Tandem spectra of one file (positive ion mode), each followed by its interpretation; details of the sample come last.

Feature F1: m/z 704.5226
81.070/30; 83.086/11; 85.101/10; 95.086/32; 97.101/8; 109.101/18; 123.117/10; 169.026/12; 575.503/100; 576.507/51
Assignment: C38H75NO8P+; most likely C38H71O8P as [M+NH4]+. No structure assigned. Estimated probability 0.97. It comes off at 316 s.
Candidates for C38H71O8P [M+NH4]+, with the chance of each: CCCCCC=CCC=CCCCCCCCC(=O)OC(COC(=O)CCCCCCCCCCCCCCC)COP(=O)(O)OC (30%); CCCCCC=CCC=CCCCCCCCC(=O)OCC(COP(=O)(O)OC)OC(=O)CCCCCCCCCCCCCCC (in silico) (4%); none of these (66%)
Assigned peaks: 575.503 C37H67O4+; 169.026 C4H10O5P+; 123.117 C9H15+; 109.101 C8H13+; 97.101 C7H13+; 95.086 C7H11+; 85.101 C6H13+; 83.086 C6H11+; 81.070 C6H9+

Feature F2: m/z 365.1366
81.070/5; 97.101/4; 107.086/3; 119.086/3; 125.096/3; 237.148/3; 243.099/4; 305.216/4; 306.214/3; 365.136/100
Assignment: The ion is C20H22NaO5+. Another ion of the same compound would help confirm this. It comes off at 318 s.

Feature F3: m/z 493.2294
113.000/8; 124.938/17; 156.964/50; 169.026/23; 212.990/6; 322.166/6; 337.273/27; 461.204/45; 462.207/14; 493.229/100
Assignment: Neutral losses: CH4O to 461.204. It comes off at 316 s.

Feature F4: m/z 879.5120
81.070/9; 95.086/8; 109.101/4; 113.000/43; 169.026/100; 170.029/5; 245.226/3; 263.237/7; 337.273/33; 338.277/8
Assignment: Low-mass fragments fit 95.086 C7H11+, 81.070 C6H9+. It comes off at 313 s.

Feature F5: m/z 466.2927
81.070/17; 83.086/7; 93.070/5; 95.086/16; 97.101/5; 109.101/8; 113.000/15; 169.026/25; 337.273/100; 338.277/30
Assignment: Tentatively CCCCCC=CCC=CCCCCCCCC(=O)OCC(O)COP(=O)(O)OC or a related isomer (C22H41O7P, [M+NH4]+). Estimated probability 0.52. It comes off at 313 s.
Candidates for C22H41O7P [M+NH4]+, with the chance of each: CCCCCC=CCC=CCCCCCCCC(=O)OCC(O)COP(=O)(O)OC (52%); CCCCCC=CCC=CCCCCCCCC(=O)OC(CO)COP(=O)(O)OC (in silico) (4%); none of these (44%)
Assigned peaks: 337.273 C21H37O3+; 169.026 C4H10O5P+; 113.000 CH6O4P+; 109.101 C8H13+; 97.101 C7H13+; 95.086 C7H11+; 93.070 C7H9+; 83.086 C6H11+; 81.070 C6H9+

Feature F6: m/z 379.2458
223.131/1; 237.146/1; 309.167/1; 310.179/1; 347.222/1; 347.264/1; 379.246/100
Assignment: C20H36NaO5+; most likely C20H36O5 as [M+Na]+. No structure assigned. Estimated probability 0.75. It comes off at 315 s.
Assigned peaks: 379.246 precursor; 309.167 C15H26NaO5+ (loss of C5H10); 237.146 C12H22NaO3+; 223.131 C11H20NaO3+

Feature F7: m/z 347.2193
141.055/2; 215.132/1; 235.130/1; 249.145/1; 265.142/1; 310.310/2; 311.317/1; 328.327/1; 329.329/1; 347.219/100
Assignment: C19H32NaO4+; most likely C19H32O4 as [M+Na]+. No structure assigned. Estimated probability 0.83. It comes off at 314 s.
Assigned peaks: 347.219 precursor; 265.142 C13H22NaO4+ (loss of C6H10); 249.145 C13H22NaO3+ (loss of C6H10O); 235.130 C12H20NaO3+; 141.055 C7H9O3+

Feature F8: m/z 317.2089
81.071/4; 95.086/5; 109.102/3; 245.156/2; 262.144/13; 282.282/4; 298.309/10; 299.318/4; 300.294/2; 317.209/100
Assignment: Best ion formula, uncertain: C18H30NaO3+. This scan alone may not settle the call. It comes off at 316 s.

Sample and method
Organism or sample type: Zea mays
Mass spectrometer: Q-Exactive
Preparation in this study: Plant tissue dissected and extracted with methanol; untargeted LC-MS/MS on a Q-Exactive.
Material: corn plant tissue
Extract: methanol
Treatment: untreated control
Study: Corn-Bacillus Interaction V
Accession: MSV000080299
